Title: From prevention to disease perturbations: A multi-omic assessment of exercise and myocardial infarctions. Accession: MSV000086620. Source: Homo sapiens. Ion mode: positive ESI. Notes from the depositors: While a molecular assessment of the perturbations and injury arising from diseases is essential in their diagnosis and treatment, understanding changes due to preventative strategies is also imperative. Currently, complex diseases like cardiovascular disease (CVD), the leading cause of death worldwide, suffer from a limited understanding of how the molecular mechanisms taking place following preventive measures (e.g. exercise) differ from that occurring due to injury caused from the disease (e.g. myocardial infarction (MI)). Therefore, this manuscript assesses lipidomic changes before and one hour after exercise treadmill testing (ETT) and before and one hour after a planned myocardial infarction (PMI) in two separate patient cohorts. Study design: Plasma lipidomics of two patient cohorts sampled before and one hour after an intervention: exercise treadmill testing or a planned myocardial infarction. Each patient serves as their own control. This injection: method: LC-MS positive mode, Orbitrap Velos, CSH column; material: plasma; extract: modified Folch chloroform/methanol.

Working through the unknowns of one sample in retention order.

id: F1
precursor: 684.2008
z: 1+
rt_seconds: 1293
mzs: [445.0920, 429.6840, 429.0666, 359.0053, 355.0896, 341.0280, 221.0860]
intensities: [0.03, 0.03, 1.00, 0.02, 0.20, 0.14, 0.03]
Reads as siloxane background ion. This scan alone may not settle the call. Estimated probability 0.93.

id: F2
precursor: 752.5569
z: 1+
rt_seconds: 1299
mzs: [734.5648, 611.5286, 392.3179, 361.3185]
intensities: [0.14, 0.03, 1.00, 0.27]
Best ion formula, uncertain: C43H79NO7P+. This scan alone may not settle the call.

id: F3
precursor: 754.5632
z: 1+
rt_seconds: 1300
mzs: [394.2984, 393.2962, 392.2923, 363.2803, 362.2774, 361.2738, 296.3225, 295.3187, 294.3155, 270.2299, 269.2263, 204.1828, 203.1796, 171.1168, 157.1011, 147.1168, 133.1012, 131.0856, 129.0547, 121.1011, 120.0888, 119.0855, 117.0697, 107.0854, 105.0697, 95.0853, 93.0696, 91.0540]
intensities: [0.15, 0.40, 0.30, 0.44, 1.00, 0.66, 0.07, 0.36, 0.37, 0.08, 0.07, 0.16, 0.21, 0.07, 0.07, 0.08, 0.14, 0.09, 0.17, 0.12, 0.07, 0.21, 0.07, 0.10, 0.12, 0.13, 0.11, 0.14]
Fragments with one fitting formula: 171.1168 C13H15+, 157.1011 C12H13+, 147.1168 C11H15+, 133.1012 C10H13+, 131.0856 C10H11+, 129.0547 C6H9O3+, 121.1011 C9H13+, 119.0855 C9H11+, 117.0697 C9H9+, 107.0854 C8H11+, 105.0697 C8H9+, 95.0853 C7H11+, 93.0696 C7H9+, 91.0540 C7H7+. No formula scored well. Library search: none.

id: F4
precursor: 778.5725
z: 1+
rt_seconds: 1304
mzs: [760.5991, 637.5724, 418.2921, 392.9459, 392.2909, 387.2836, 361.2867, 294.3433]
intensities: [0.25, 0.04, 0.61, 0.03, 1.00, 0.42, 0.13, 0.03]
Best ion formula, uncertain: C45H81NO7P+.

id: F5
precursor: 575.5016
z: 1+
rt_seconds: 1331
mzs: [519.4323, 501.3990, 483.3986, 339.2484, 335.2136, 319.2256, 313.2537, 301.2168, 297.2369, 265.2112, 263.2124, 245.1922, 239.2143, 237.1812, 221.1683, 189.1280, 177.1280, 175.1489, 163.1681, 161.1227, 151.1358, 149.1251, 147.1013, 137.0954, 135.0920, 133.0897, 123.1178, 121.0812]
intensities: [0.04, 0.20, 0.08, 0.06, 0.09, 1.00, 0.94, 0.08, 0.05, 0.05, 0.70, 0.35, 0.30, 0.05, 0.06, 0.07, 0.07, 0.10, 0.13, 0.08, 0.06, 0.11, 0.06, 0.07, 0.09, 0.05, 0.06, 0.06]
Best ion formula, uncertain: C37H67O4+.

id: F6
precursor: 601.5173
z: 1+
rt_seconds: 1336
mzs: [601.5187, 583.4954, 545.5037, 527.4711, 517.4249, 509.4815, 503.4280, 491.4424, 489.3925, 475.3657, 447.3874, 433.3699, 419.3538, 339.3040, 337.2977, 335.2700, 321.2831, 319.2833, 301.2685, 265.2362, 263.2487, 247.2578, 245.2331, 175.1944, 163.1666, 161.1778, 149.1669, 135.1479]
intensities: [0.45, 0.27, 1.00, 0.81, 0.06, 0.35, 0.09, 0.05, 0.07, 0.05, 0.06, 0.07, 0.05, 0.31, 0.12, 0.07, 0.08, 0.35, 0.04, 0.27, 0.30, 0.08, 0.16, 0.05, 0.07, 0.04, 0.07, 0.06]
Best ion formula, uncertain: C39H69O4+. This scan alone may not settle the call. Some main peaks are unassigned, so the spectrum may be mixed.

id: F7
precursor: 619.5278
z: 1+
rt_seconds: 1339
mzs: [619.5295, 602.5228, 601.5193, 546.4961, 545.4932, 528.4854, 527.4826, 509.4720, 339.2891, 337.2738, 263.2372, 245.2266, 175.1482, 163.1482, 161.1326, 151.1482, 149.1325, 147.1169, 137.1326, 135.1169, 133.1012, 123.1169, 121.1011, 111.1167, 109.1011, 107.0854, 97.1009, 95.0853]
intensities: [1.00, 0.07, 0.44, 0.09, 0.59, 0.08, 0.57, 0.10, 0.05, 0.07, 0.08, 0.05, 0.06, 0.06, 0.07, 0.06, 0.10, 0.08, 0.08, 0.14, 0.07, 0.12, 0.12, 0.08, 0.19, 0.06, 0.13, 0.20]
C39H71O5+; most likely C39H70O5 as [M+H]+. No structure assigned. Estimated probability 0.85.
Peak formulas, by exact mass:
- 619.5295 C39H71O5+ (precursor)
- 601.5193 C39H69O4+ loss of H2O
- 545.4932 C36H65O3+ loss of C3H6O2
- 527.4826 C36H63O2+ loss of C3H8O3
- 509.4720 C36H61O+
- 339.2891 C21H39O3+
- 337.2738 C21H37O3+
- 263.2372 C18H31O+
- 245.2266 C18H29+
- 175.1482 C13H19+
- 163.1482 C12H19+
- 161.1326 C12H17+
- 151.1482 C11H19+
- 149.1325 C11H17+
- 147.1169 C11H15+
- 137.1326 C10H17+
- 135.1169 C10H15+
- 133.1012 C10H13+
- 123.1169 C9H15+
- 121.1011 C9H13+
- 111.1167 C8H15+
- 109.1011 C8H13+
- 107.0854 C8H11+
- 97.1009 C7H13+
- 95.0853 C7H11+

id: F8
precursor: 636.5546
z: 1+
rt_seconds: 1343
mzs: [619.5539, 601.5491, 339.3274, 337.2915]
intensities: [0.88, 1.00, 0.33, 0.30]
Best ion formula, uncertain: C39H74NO5+. This scan alone may not settle the call.

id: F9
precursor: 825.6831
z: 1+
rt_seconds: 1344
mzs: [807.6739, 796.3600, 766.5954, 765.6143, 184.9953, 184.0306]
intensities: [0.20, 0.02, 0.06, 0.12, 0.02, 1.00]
Likely the lipid SM 43:3;O2 (C48H93N2O6P, [M+H]+). This scan alone may not settle the call. Estimated probability 0.76.
Peak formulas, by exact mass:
- 807.6739 C48H92N2O5P+ loss of H2O
- 765.6143 C46H86O6P+ loss of C2H8N2

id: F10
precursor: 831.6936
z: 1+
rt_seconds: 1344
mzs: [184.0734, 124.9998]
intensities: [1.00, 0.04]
C47H96N2O7P+; most likely C47H95N2O7P as [M+H]+. No structure assigned. Estimated probability 0.85.
Peak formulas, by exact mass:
- 184.0734 C5H15NO4P+
- 124.9998 C2H6O4P+

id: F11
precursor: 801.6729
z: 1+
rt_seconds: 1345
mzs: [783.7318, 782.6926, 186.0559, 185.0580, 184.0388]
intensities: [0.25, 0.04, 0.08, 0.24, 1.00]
Likely the lipid SM 41:2;O2 (C46H91N2O6P, [M+H]+). What was isolated is the M+2 isotope of that ion. Estimated probability 0.83.

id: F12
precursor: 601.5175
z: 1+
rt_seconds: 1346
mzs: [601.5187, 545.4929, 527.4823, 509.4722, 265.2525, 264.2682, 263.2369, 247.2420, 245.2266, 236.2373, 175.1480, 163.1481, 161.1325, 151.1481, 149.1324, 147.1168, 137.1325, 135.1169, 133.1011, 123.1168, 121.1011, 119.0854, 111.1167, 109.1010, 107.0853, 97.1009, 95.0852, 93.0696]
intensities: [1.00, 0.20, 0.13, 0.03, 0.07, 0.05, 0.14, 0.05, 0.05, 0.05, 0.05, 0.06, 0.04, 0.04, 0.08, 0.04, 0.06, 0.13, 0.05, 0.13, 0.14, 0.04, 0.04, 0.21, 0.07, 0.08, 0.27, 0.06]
Best ion formula, uncertain: C39H69O4+. Estimated probability 0.85.
Peak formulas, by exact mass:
- 601.5187 C39H69O4+ (precursor)
- 545.4929 C36H65O3+ loss of C3H4O
- 527.4823 C36H63O2+ loss of C3H6O2
- 509.4722 C36H61O+ loss of C3H8O3
- 265.2525 C18H33O+
- 263.2369 C18H31O+
- 247.2420 C18H31+
- 245.2266 C18H29+
- 175.1480 C13H19+
- 163.1481 C12H19+
- 161.1325 C12H17+
- 151.1481 C11H19+
- 149.1324 C11H17+
- 147.1168 C11H15+
- 137.1325 C10H17+
- 135.1169 C10H15+
- 133.1011 C10H13+
- 123.1168 C9H15+
- 121.1011 C9H13+
- 119.0854 C9H11+
- 111.1167 C8H15+
- 109.1010 C8H13+
- 107.0853 C8H11+
- 97.1009 C7H13+
- 95.0852 C7H11+
- 93.0696 C7H9+

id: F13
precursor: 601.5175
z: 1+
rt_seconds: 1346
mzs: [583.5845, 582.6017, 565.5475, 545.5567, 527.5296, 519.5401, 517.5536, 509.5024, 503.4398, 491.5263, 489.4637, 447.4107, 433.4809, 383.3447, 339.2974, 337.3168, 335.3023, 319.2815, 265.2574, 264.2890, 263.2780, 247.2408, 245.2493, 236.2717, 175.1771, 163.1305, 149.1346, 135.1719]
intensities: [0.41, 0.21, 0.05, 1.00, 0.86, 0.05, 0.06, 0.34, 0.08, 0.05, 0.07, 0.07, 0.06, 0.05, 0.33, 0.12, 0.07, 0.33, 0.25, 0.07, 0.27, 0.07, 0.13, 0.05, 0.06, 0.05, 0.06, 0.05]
Best ion formula, uncertain: C39H69O4+. This scan alone may not settle the call. Some main peaks are unassigned, so the spectrum may be mixed.

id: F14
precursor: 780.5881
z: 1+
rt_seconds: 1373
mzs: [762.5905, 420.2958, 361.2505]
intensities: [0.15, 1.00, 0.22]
Best ion formula, uncertain: C45H83NO7P+. This scan alone may not settle the call.

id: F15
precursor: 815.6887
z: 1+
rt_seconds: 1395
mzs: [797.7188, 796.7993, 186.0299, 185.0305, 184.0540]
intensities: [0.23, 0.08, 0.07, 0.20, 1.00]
Best ion formula, uncertain: C47H94N2O6P+. What was isolated is the M+2 isotope of that ion.

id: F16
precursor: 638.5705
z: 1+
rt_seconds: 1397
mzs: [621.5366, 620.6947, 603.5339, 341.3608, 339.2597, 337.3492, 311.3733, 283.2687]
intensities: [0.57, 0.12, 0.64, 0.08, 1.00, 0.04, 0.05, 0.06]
Best ion formula, uncertain: C39H76NO5+.

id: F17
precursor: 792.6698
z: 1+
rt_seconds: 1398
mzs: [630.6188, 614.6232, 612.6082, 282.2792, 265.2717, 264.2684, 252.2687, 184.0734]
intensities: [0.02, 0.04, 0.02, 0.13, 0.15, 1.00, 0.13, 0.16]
Tentatively the lipid HexCer 42:2;O2 (C48H91NO8, [M+H-H2O]+). Estimated probability 0.70.
Peak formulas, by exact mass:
- 614.6232 C42H80NO+
- 282.2792 C18H36NO+
- 264.2684 C18H34N+
- 252.2687 C17H34N+
- 184.0734 C9H12O4+•

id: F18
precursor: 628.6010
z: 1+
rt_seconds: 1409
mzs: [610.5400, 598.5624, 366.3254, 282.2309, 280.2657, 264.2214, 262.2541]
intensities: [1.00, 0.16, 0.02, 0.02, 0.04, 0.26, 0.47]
Best ion formula, uncertain: C42H78NO2+. This scan alone may not settle the call. Some main peaks are unassigned, so the spectrum may be mixed.

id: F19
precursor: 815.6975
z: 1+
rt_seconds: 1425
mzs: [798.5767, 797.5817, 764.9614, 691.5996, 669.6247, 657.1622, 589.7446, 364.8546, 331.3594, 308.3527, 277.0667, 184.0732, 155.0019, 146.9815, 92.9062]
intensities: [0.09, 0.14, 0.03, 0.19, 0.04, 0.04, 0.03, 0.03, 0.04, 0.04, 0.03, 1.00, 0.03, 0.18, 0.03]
Tentatively the lipid SM 42:1;O2 (C47H95N2O6P, [M+H]+). This scan alone may not settle the call. Estimated probability 0.67.
Peak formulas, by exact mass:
- 691.5996 C40H84O6P+
- 184.0732 C5H15NO4P+
